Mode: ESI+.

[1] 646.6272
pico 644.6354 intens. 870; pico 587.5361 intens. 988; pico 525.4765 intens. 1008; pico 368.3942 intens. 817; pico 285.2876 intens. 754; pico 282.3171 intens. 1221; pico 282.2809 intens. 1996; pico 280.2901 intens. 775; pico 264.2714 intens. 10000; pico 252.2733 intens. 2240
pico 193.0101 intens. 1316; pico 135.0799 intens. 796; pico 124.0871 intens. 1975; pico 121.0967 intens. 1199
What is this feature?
Small ions: 121.0967 C4H13N2O2+. No formula scored well. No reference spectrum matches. Observed at 11.5 min.

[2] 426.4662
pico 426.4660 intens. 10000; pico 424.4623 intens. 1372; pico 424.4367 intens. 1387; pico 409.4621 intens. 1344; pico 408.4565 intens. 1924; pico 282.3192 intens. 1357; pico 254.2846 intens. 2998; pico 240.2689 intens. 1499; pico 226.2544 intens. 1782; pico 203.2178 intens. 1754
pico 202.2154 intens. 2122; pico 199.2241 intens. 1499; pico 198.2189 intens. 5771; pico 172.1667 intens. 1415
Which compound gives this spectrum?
Ion formula probably C28H60NO+. Observed at 11.6 min.

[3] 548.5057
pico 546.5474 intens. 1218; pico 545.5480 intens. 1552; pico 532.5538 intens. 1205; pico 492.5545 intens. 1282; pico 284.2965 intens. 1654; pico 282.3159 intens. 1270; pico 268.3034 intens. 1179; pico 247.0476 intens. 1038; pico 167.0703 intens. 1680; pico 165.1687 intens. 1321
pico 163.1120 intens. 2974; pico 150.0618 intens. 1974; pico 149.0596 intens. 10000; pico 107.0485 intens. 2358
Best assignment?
Ion formula probably C35H66NO3+. A better scan would help confirm this. (p = 0.73). Observed at 11.7 min.
Annotated peaks: 282.3159 C19H40N+; 167.0703 C9H11O3+; 163.1120 C11H15O+; 149.0596 C9H9O2+; 107.0485 C7H7O+
Candidates for C35H62O3 [M+NH4]+, with the chance of each: Irganox 1076, CCCCCCCCCCCCCCCCCCOC(=O)CCc1cc(C(C)(C)C)c(O)c(C(C)(C)C)c1 0.12; hexacosyl 3-(4-hydroxyphenyl)propanoate, CCCCCCCCCCCCCCCCCCCCCCCCCCOC(=O)CCc1ccc(O)cc1 0.04; other 0.84

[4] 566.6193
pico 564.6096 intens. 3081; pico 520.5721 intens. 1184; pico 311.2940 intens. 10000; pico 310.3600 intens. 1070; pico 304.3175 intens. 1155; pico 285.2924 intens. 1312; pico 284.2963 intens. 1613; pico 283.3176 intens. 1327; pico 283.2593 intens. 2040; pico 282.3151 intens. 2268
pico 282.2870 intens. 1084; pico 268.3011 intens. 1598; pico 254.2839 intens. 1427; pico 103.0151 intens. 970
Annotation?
Ion formula probably C38H80NO+. A better scan would help confirm this. Much of the strong signal is not assigned to this ion. Observed at 11.8 min.

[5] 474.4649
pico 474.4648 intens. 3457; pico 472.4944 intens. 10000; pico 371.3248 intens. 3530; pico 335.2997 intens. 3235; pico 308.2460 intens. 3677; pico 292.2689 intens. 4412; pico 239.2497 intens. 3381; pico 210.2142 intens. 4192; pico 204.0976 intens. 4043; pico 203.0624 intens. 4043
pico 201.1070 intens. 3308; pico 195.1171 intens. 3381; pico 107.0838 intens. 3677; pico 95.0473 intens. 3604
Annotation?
Ion formula probably C30H61NNaO+. Another ion of the same compound would help confirm this. Much of the strong signal is not assigned to this ion. Observed at 11.9 min.

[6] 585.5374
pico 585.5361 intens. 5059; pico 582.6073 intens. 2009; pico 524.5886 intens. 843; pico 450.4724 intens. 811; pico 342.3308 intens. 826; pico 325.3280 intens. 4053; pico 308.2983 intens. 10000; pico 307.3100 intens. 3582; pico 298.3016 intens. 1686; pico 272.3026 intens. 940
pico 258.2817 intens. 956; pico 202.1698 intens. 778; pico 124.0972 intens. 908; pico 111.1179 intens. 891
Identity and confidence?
Ion formula probably C38H69N2O2+. Much of the strong signal is not assigned to this ion. Observed at 12.1 min.

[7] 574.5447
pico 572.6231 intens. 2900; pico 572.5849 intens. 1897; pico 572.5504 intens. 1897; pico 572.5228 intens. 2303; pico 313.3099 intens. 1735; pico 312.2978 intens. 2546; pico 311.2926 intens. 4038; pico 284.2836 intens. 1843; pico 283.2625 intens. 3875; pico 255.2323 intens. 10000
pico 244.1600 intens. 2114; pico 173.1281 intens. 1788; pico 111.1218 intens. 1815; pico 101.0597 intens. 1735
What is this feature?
No formula scored well. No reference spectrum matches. Observed at 12.1 min.

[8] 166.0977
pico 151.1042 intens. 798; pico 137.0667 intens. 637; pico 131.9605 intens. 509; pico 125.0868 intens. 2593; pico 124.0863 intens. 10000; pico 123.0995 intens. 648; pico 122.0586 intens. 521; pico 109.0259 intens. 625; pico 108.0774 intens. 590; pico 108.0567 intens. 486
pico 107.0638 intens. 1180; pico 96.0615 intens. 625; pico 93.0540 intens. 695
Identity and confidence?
Likely formula C8H11N3O ([M+H]+, ion C8H12N3O+). A better scan would help confirm this. (p = 0.89). Observed at 12.3 min.
Annotated peaks: 124.0863 C6H10N3+ (loss of C2H2O)
Candidates for C8H11N3O [M+H]+, with the chance of each: N-(4,6-dimethylpyrimidin-2-yl)acetamide, CC(=O)Nc1nc(C)cc(C)n1 0.17; other 0.83

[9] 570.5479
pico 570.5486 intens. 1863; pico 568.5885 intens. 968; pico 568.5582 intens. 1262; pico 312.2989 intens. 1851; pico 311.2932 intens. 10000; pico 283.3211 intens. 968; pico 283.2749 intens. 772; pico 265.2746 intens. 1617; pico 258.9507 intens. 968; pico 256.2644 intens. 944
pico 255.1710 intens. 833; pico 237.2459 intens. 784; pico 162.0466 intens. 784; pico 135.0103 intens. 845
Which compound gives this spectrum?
Ion formula probably C35H72NO4+. A better scan would help confirm this. (p = 0.75). Observed at 12.3 min.
Annotated peaks: 570.5486 precursor; 311.2932 C20H39O2+; 256.2644 C16H34NO+

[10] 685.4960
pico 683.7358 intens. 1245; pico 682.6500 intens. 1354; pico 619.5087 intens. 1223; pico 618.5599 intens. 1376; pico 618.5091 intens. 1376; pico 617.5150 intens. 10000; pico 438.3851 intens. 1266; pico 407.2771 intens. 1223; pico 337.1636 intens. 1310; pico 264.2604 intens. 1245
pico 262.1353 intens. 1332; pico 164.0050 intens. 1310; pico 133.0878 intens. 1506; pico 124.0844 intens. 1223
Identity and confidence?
No formula scored well. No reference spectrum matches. Observed at 12.4 min.

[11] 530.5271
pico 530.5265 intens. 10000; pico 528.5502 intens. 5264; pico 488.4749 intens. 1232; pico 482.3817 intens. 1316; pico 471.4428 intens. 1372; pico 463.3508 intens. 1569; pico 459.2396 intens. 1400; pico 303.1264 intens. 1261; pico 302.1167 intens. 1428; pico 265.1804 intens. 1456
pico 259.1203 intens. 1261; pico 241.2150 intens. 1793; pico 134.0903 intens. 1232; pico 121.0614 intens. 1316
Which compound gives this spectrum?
Ion formula probably C34H69NNaO+. Another ion of the same compound would help confirm this. Much of the strong signal is not assigned to this ion. Observed at 12.6 min.

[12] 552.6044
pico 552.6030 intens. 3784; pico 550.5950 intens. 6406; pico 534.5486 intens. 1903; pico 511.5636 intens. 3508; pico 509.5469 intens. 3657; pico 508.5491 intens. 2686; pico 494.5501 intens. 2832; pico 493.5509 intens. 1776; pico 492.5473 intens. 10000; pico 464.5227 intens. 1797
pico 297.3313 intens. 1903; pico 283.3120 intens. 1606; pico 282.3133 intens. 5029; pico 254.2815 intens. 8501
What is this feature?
Ion formula probably C37H78NO+. A better scan would help confirm this. Much of the strong signal is not assigned to this ion. Observed at 12.6 min.

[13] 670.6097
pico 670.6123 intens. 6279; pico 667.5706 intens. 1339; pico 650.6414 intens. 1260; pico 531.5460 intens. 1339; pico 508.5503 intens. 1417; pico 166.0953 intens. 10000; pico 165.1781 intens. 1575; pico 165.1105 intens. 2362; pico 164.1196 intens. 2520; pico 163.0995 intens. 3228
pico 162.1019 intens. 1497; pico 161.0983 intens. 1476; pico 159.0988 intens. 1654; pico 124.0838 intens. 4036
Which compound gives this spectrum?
Ion formula probably C42H81NNaO3+. Another ion of the same compound would help confirm this. Observed at 12.8 min.

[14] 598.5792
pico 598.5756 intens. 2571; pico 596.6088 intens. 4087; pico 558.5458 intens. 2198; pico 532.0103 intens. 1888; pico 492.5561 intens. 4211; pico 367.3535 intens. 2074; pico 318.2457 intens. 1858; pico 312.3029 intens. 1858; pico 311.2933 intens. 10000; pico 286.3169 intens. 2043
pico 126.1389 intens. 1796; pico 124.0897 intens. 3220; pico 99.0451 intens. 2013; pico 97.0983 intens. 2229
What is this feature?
Ion formula probably C37H76NO4+. A better scan would help confirm this. Much of the strong signal is not assigned to this ion. Observed at 12.9 min.

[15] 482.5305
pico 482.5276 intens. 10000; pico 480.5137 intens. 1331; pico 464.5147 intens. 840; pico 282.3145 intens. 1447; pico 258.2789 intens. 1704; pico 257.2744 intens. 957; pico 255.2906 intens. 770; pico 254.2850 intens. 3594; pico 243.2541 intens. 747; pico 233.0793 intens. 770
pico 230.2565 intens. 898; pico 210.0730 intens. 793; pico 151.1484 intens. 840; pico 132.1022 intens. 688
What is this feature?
The ion is C32H68NO+. A better scan would help confirm this. Observed at 13.0 min.

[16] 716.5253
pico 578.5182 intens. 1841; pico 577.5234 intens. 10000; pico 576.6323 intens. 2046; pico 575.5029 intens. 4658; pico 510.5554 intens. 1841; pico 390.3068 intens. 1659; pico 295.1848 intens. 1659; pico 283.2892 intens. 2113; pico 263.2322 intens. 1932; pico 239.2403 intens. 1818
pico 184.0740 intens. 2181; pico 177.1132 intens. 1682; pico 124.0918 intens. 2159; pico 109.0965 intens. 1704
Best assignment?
The ion is C39H75NO8P+. A better scan would help confirm this. Observed at 13.0 min.

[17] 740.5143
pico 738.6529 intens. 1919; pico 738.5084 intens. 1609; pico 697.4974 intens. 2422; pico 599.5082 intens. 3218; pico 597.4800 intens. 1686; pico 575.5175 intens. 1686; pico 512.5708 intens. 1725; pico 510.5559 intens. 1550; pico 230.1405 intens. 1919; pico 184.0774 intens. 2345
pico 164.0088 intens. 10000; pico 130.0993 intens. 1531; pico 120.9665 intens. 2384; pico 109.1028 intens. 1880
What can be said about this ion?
A weak lead: PE 34:1, C39H76NO8P, [M+Na]+. A better scan would help confirm this. (p = 0.66). Observed at 13.0 min.
Annotated peaks: 575.5175 C34H72O4P+ (loss of C5H4NNaO4); 164.0088 C2H8NNaO4P+

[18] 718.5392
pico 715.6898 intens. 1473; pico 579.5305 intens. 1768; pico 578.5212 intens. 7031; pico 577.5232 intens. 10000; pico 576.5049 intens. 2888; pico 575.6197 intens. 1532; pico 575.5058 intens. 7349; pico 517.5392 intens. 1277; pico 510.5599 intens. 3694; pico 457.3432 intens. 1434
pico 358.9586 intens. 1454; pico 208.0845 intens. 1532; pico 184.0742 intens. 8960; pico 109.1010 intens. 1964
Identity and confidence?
The ion is C39H77NO8P+. Class: Glycerophospholipids. (p = 0.99). Observed at 13.0 min.
Annotated peaks: 575.5058 C37H67O4+ (loss of C2H10NO4P); 510.5599 C34H72NO+; 457.3432 C26H50O4P+; 184.0742 C5H15NO4P+; 109.1010 C8H13+

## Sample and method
Organism listed for the study: Pseudomonas aeruginosa group
MS platform: maXis
Run details: setting: pH 7.5; health: cystic fibrosis; material: sputum culture in artificial CF medium
Project: WinCF pH Experiments
